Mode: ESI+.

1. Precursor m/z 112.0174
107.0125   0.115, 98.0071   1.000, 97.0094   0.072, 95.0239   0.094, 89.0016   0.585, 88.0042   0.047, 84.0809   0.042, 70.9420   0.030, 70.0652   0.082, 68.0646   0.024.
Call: Unknown. It comes off at 1.0 min.

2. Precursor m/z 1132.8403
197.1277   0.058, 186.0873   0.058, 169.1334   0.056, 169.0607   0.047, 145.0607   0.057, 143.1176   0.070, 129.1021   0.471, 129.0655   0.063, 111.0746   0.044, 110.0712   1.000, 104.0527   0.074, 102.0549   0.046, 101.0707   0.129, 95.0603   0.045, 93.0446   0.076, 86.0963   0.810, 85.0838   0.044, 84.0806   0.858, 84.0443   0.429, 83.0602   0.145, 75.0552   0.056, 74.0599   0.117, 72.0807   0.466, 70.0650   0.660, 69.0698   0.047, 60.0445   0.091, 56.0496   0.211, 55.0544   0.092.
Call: Fragments with one fitting formula: 169.1334 C9H17N2O+, 145.0607 C5H9N2O3+, 143.1176 C7H15N2O+, 129.0655 C5H9N2O2+, 110.0712 C5H8N3+, 101.0707 C4H9N2O+, 93.0446 C5H5N2+, 86.0963 C5H12N+, 84.0806 C5H10N+, 84.0443 C4H6NO+, 83.0602 C4H7N2+, 75.0552 C2H7N2O+, 74.0599 C3H8NO+, 72.0807 C4H10N+, 70.0650 C4H8N+, 60.0445 C2H6NO+, 56.0496 C3H6N+, 55.0544 C4H7+. It comes off at 4.2 min.

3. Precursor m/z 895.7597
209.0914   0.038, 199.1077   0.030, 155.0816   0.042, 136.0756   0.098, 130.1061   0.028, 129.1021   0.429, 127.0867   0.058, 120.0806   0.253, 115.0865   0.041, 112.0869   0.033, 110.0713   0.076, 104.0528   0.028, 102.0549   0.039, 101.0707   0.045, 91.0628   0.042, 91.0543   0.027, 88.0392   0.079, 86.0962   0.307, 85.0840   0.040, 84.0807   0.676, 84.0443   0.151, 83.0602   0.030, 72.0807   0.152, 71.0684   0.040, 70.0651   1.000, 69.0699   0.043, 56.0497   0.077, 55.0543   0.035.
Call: Fragments with one fitting formula: 127.0867 C6H11N2O+, 110.0713 C5H8N3+, 88.0392 C3H6NO2+, 86.0962 C5H12N+, 84.0807 C5H10N+, 84.0443 C4H6NO+, 72.0807 C4H10N+, 70.0651 C4H8N+, 56.0497 C3H6N+. It comes off at 4.4 min.

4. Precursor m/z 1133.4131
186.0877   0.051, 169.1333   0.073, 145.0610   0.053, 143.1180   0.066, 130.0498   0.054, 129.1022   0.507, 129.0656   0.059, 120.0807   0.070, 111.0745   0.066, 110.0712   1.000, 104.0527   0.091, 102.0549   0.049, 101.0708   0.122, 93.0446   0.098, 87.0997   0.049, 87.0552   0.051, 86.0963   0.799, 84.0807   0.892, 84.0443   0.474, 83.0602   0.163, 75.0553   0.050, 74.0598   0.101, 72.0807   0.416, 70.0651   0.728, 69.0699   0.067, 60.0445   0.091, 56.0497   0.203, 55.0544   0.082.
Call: Fragments with one fitting formula: 169.1333 C9H17N2O+, 145.0610 C5H9N2O3+, 143.1180 C7H15N2O+, 130.0498 C5H8NO3+, 129.0656 C5H9N2O2+, 110.0712 C5H8N3+, 101.0708 C4H9N2O+, 93.0446 C5H5N2+, 87.0552 C3H7N2O+, 86.0963 C5H12N+, 84.0807 C5H10N+, 84.0443 C4H6NO+, 83.0602 C4H7N2+, 74.0598 C3H8NO+, 72.0807 C4H10N+, 70.0651 C4H8N+, 69.0699 C5H9+, 60.0445 C2H6NO+, 56.0497 C3H6N+, 55.0544 C4H7+. It comes off at 4.5 min.

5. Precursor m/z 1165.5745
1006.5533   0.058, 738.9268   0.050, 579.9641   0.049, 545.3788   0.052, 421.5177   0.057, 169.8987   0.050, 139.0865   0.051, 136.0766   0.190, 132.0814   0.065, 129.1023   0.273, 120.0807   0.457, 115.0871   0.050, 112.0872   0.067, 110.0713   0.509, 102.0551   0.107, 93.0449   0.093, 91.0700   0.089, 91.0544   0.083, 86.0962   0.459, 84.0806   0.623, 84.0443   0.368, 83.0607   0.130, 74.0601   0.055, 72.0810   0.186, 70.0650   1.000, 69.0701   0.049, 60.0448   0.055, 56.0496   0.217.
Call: Fragments with one fitting formula: 139.0865 C7H11N2O+, 112.0872 C5H10N3+, 110.0713 C5H8N3+, 102.0551 C4H8NO2+, 93.0449 C5H5N2+, 91.0544 C7H7+, 86.0962 C5H12N+, 84.0806 C5H10N+, 84.0443 C4H6NO+, 83.0607 C4H7N2+, 74.0601 C3H8NO+, 72.0810 C4H10N+, 70.0650 C4H8N+, 60.0448 C2H6NO+, 56.0496 C3H6N+. It comes off at 4.8 min.

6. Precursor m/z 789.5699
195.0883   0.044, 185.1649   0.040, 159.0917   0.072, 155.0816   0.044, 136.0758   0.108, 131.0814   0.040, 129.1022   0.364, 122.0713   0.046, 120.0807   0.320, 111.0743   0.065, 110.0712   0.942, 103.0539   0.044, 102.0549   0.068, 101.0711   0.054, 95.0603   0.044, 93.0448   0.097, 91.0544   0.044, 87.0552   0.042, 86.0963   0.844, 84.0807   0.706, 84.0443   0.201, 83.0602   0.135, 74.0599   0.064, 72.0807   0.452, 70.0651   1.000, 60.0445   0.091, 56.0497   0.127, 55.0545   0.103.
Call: Fragments with one fitting formula: 159.0917 C10H11N2+, 110.0712 C5H8N3+, 102.0549 C4H8NO2+, 101.0711 C4H9N2O+, 93.0448 C5H5N2+, 86.0963 C5H12N+, 84.0807 C5H10N+, 84.0443 C4H6NO+, 83.0602 C4H7N2+, 74.0599 C3H8NO+, 72.0807 C4H10N+, 70.0651 C4H8N+, 60.0445 C2H6NO+, 56.0497 C3H6N+, 55.0545 C4H7+. It comes off at 4.8 min.

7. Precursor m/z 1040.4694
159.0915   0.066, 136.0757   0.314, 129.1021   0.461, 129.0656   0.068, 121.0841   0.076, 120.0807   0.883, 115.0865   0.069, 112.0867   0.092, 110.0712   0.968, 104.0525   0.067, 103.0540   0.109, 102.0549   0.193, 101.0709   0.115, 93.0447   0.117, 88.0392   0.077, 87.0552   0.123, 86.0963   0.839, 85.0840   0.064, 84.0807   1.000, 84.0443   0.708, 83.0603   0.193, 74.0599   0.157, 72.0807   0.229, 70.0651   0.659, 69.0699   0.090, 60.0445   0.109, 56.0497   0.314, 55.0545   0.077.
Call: Fragments with one fitting formula: 159.0915 C10H11N2+, 129.0656 C5H9N2O2+, 115.0865 C5H11N2O+, 112.0867 C5H10N3+, 110.0712 C5H8N3+, 103.0540 C8H7+, 102.0549 C4H8NO2+, 101.0709 C4H9N2O+, 93.0447 C5H5N2+, 88.0392 C3H6NO2+, 87.0552 C3H7N2O+, 86.0963 C5H12N+, 84.0807 C5H10N+, 84.0443 C4H6NO+, 83.0603 C4H7N2+, 74.0599 C3H8NO+, 72.0807 C4H10N+, 70.0651 C4H8N+, 69.0699 C5H9+, 60.0445 C2H6NO+, 56.0497 C3H6N+, 55.0545 C4H7+. It comes off at 4.8 min.

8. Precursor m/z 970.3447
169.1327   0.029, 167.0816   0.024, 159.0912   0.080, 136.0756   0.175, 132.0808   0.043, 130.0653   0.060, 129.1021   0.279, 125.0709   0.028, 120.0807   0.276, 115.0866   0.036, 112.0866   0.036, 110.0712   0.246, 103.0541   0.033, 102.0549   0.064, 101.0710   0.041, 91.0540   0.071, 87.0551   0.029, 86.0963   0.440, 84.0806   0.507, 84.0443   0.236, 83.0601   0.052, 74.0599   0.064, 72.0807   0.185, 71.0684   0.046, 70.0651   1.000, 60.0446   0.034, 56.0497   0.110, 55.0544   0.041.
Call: Fragments with one fitting formula: 159.0912 C10H11N2+, 130.0653 C9H8N+, 110.0712 C5H8N3+, 102.0549 C4H8NO2+, 91.0540 C7H7+, 86.0963 C5H12N+, 84.0806 C5H10N+, 84.0443 C4H6NO+, 83.0601 C4H7N2+, 74.0599 C3H8NO+, 72.0807 C4H10N+, 70.0651 C4H8N+, 56.0497 C3H6N+. It comes off at 4.8 min.

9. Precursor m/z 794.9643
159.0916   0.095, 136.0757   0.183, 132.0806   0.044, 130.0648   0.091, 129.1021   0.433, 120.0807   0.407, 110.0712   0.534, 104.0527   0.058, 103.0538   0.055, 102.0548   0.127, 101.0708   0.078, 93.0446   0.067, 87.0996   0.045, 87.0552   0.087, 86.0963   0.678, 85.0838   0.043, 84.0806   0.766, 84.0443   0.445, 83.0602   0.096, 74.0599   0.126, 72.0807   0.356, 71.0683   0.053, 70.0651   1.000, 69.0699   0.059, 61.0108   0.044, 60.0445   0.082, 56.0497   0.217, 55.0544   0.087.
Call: Fragments with one fitting formula: 159.0916 C10H11N2+, 130.0648 C9H8N+, 110.0712 C5H8N3+, 103.0538 C8H7+, 102.0548 C4H8NO2+, 101.0708 C4H9N2O+, 93.0446 C5H5N2+, 87.0552 C3H7N2O+, 86.0963 C5H12N+, 84.0806 C5H10N+, 84.0443 C4H6NO+, 83.0602 C4H7N2+, 74.0599 C3H8NO+, 72.0807 C4H10N+, 70.0651 C4H8N+, 69.0699 C5H9+, 60.0445 C2H6NO+, 56.0497 C3H6N+, 55.0544 C4H7+. It comes off at 4.8 min.

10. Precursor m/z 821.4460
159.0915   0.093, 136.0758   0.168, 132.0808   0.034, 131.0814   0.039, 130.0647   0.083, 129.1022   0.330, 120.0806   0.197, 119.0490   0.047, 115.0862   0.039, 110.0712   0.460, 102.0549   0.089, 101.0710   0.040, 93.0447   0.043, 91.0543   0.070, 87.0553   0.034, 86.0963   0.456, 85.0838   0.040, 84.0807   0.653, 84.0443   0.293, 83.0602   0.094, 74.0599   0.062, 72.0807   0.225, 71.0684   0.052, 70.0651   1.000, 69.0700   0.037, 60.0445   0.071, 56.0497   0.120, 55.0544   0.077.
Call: Fragments with one fitting formula: 159.0915 C10H11N2+, 130.0647 C9H8N+, 110.0712 C5H8N3+, 102.0549 C4H8NO2+, 91.0543 C7H7+, 86.0963 C5H12N+, 84.0807 C5H10N+, 84.0443 C4H6NO+, 83.0602 C4H7N2+, 74.0599 C3H8NO+, 72.0807 C4H10N+, 70.0651 C4H8N+, 60.0445 C2H6NO+, 56.0497 C3H6N+, 55.0544 C4H7+. It comes off at 4.8 min.

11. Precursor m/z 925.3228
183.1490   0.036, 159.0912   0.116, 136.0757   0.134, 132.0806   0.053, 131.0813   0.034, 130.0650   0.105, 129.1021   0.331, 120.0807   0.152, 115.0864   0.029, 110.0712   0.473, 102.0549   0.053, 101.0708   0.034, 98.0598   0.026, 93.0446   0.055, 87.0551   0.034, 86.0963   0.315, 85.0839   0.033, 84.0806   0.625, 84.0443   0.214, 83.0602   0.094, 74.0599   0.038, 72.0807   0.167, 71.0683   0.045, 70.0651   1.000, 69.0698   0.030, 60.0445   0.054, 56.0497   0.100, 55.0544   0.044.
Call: Fragments with one fitting formula: 159.0912 C10H11N2+, 132.0806 C9H10N+, 130.0650 C9H8N+, 110.0712 C5H8N3+, 102.0549 C4H8NO2+, 93.0446 C5H5N2+, 86.0963 C5H12N+, 84.0806 C5H10N+, 84.0443 C4H6NO+, 83.0602 C4H7N2+, 72.0807 C4H10N+, 70.0651 C4H8N+, 60.0445 C2H6NO+, 56.0497 C3H6N+. It comes off at 4.8 min.

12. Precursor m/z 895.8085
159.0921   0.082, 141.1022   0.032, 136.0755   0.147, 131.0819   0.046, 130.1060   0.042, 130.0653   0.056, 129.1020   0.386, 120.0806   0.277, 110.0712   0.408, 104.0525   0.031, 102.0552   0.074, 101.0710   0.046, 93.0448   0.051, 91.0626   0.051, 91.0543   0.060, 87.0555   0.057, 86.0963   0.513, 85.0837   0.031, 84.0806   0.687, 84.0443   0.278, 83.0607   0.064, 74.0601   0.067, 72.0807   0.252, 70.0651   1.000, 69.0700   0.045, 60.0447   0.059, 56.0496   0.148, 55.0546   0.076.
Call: Fragments with one fitting formula: 159.0921 C10H11N2+, 130.0653 C9H8N+, 110.0712 C5H8N3+, 102.0552 C4H8NO2+, 93.0448 C5H5N2+, 91.0543 C7H7+, 87.0555 C3H7N2O+, 86.0963 C5H12N+, 84.0806 C5H10N+, 84.0443 C4H6NO+, 83.0607 C4H7N2+, 74.0601 C3H8NO+, 72.0807 C4H10N+, 70.0651 C4H8N+, 60.0447 C2H6NO+, 56.0496 C3H6N+, 55.0546 C4H7+. It comes off at 4.8 min.

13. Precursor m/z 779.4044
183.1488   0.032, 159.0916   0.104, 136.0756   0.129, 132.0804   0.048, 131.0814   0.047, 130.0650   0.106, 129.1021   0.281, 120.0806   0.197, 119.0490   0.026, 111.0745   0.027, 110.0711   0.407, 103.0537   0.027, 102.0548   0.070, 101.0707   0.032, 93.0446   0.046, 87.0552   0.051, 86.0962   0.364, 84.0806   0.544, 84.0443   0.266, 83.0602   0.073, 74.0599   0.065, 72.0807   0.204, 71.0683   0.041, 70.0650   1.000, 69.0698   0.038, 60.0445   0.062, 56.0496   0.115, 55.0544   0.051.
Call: Fragments with one fitting formula: 159.0916 C10H11N2+, 130.0650 C9H8N+, 110.0711 C5H8N3+, 102.0548 C4H8NO2+, 87.0552 C3H7N2O+, 86.0962 C5H12N+, 84.0806 C5H10N+, 84.0443 C4H6NO+, 83.0602 C4H7N2+, 74.0599 C3H8NO+, 72.0807 C4H10N+, 70.0650 C4H8N+, 60.0445 C2H6NO+, 56.0496 C3H6N+, 55.0544 C4H7+. It comes off at 4.8 min.

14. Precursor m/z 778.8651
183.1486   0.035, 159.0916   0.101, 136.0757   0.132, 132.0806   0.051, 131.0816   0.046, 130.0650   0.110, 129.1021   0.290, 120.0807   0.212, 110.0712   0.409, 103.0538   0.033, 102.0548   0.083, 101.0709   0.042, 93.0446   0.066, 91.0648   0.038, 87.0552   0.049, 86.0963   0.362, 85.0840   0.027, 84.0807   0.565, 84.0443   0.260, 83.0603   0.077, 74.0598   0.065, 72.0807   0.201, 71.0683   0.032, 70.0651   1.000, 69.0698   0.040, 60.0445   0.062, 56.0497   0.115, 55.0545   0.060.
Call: Fragments with one fitting formula: 159.0916 C10H11N2+, 132.0806 C9H10N+, 130.0650 C9H8N+, 110.0712 C5H8N3+, 102.0548 C4H8NO2+, 93.0446 C5H5N2+, 86.0963 C5H12N+, 84.0807 C5H10N+, 84.0443 C4H6NO+, 83.0603 C4H7N2+, 74.0598 C3H8NO+, 72.0807 C4H10N+, 70.0651 C4H8N+, 60.0445 C2H6NO+, 56.0497 C3H6N+, 55.0545 C4H7+. It comes off at 4.8 min.

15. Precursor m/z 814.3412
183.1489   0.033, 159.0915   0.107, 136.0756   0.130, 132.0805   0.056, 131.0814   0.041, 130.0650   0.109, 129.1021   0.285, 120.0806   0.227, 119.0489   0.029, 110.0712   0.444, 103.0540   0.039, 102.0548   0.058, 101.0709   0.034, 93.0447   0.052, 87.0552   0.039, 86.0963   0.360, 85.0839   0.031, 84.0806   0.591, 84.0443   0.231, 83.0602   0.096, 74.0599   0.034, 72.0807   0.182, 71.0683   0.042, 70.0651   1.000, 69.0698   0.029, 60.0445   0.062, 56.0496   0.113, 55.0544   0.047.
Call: Fragments with one fitting formula: 159.0915 C10H11N2+, 132.0805 C9H10N+, 130.0650 C9H8N+, 110.0712 C5H8N3+, 102.0548 C4H8NO2+, 93.0447 C5H5N2+, 86.0963 C5H12N+, 84.0806 C5H10N+, 84.0443 C4H6NO+, 83.0602 C4H7N2+, 72.0807 C4H10N+, 70.0651 C4H8N+, 60.0445 C2H6NO+, 56.0496 C3H6N+. It comes off at 4.9 min.

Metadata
Organism or sample type: Mus musculus
Instrument: Q Exactive
Preparation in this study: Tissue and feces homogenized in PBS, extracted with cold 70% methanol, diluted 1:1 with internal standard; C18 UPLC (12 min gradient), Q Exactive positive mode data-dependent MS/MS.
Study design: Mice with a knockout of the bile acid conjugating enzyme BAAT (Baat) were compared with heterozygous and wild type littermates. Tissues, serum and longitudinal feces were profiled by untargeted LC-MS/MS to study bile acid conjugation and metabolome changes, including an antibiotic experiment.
Extract: 70% methanol
Material: liver
Title: BAAT knockout mouse metabolome
MassIVE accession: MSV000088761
